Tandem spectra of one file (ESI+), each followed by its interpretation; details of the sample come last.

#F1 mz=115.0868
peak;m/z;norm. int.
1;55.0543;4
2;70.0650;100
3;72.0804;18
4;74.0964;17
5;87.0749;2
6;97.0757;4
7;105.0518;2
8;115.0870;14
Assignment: Low-mass fragments fit 72.0804 C4H10N+, 70.0650 C4H8N+. Often a marker: 70.0650 (proline immonium); isomers are possible. Observed at 10.0 min.

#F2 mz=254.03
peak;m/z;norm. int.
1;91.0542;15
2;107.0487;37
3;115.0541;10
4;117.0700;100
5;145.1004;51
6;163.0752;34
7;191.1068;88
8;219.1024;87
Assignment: Unassigned. Observed at 9.6 min.

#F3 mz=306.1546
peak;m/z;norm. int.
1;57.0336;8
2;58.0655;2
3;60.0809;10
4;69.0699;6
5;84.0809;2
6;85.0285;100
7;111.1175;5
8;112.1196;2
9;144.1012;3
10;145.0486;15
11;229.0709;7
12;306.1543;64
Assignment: Low-mass fragments fit 85.0285 C4H5O2+, 69.0699 C5H9+, 60.0809 C3H10N+, 57.0336 C3H5O+. Often a marker: 85.0285 (the acylcarnitine marker); isomers are possible. Observed at 11.0 min.

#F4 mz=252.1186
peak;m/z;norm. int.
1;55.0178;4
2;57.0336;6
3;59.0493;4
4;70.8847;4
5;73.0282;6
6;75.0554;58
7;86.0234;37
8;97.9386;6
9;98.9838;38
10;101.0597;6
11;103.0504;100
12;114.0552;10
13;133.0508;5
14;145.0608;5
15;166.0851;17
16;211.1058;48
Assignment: Low-mass fragments fit 145.0608 C5H9N2O3+, 133.0508 C6H5N4+, 114.0552 C5H8NO2+, 103.0504 C3H7N2O2+, 86.0234 C3H4NO2+, 75.0554 C2H7N2O+, 73.0282 C3H5O2+, 57.0336 C3H5O+. Observed at 10.8 min.

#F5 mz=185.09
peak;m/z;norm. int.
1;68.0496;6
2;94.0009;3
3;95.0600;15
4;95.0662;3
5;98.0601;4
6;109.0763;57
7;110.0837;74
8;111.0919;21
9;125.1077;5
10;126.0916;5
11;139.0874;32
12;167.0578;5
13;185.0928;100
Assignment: Low-mass fragments fit 95.0600 C5H7N2+. Observed at 10.5 min.

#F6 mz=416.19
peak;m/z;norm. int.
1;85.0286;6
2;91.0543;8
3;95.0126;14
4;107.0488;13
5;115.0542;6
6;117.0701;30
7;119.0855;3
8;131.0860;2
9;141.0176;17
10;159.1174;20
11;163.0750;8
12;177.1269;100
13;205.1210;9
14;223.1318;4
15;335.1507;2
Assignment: Low-mass fragments fit 117.0701 C9H9+, 115.0542 C9H7+, 107.0488 C7H7O+, 95.0126 C5H3O2+, 91.0543 C7H7+, 85.0286 C4H5O2+. Observed at 9.7 min.

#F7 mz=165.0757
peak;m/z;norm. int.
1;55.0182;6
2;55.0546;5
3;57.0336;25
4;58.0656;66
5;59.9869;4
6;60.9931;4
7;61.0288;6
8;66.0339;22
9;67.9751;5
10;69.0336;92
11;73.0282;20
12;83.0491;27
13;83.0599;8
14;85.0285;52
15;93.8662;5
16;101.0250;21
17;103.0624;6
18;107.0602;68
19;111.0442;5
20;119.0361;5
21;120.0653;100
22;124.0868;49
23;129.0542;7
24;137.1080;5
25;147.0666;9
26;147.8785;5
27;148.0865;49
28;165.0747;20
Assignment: Low-mass fragments fit 147.0666 C7H7N4+, 120.0653 C4H10NO3+, 107.0602 C6H7N2+, 83.0599 C4H7N2+, 73.0282 C3H5O2+, 66.0339 C4H4N+, 61.0288 C2H5O2+, 57.0336 C3H5O+, 55.0546 C4H7+. Observed at 9.8 min.

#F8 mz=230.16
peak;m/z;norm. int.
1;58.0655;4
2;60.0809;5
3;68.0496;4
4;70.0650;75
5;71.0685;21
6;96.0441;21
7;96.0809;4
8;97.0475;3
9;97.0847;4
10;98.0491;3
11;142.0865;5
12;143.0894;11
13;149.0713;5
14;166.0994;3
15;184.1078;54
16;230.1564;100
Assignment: No confident match or formula. Observed at 10.2 min.

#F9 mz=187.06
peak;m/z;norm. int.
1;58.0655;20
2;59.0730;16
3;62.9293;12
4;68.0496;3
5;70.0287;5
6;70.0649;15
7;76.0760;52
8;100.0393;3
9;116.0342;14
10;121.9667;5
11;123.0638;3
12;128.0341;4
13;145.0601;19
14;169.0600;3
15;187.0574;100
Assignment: Low-mass fragments fit 128.0341 C5H6NO3+, 116.0342 C4H6NO3+, 70.0287 C3H4NO+. Observed at 9.8 min.

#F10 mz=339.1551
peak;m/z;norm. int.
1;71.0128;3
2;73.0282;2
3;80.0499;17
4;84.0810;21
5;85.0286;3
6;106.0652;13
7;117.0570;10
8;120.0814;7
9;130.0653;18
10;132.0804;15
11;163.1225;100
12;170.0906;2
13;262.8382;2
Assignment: Low-mass fragments fit 163.1225 C10H15N2+, 132.0804 C9H10N+, 130.0653 C9H8N+, 106.0652 C7H8N+, 84.0810 C5H10N+, 80.0499 C5H6N+. Often a marker: 130.0653 (indole methylene), 84.0810 (lysine or pipecolate immonium); isomers are possible. Observed at 10.6 min.

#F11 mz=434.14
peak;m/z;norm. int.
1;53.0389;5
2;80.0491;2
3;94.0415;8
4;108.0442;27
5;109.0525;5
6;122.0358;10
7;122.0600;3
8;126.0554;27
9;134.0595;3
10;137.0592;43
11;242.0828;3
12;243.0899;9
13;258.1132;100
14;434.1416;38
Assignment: Low-mass fragments fit 126.0554 C6H8NO2+, 108.0442 C6H6NO+, 53.0389 C4H5+. Observed at 9.4 min.

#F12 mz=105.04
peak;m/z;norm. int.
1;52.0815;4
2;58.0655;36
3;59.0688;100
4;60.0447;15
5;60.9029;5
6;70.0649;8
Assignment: No annotation. Observed at 10.8 min.

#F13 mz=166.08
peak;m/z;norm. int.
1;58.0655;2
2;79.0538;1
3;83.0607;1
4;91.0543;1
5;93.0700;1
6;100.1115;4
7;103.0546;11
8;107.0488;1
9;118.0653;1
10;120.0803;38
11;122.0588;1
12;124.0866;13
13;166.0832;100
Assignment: Unassigned. Observed at 9.5 min.

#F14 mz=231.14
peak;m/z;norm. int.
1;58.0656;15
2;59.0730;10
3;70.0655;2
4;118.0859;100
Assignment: Not annotated. Observed at 10.0 min.

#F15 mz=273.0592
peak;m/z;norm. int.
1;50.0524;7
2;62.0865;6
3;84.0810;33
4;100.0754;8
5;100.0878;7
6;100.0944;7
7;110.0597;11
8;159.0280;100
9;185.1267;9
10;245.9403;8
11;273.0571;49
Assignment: Low-mass fragments fit 110.0597 C6H8NO+. Observed at 8.3 min.

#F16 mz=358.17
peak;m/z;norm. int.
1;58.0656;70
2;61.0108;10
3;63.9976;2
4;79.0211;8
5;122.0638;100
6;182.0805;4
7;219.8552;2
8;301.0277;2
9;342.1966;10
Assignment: Low-mass fragments fit 58.0656 C3H8N+. Observed at 9.4 min.

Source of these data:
Sample origin: Homo sapiens
MS platform: Q Exactive
Study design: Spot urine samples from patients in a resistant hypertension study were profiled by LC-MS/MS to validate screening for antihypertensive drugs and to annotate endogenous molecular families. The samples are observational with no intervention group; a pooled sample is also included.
Smoking: Smoker
Method: pHILIC, Q Exactive, positive mode MS/MS
Material: urine
Clinical group: resistant hypertension patients
Extract: chloroform/methanol/water (1:3:1)
Dataset: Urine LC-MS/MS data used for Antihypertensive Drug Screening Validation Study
